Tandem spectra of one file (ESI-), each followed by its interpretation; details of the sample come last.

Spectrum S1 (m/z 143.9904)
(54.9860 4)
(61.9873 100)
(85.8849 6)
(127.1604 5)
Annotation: Likely inorganic or metal-containing ion. (p = 0.65). Retention 12.1 min. Collision energy 30.

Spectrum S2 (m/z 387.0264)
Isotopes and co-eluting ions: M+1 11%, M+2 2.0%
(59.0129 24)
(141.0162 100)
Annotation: Reads as salt cluster ion (C10H15O10Na4-). (p = 0.86). Retention 12.1 min. Collision energy 30.

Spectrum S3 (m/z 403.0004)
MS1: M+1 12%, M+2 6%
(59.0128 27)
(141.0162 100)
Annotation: Reads as salt cluster ion (C10H15O10Na3K-). (p = 0.96). Retention 12.1 min. Collision energy 30.

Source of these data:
Organism: Mus musculus
Instrument: Thermo Q Exactive HF-X Orbitrap
Treatment: fasting 18 h
Genotype: hepatic Pptc7 knockout
Method: HILIC negative mode
Material: Liver
Extract: acetonitrile/methanol/water 4/4/2
Dataset: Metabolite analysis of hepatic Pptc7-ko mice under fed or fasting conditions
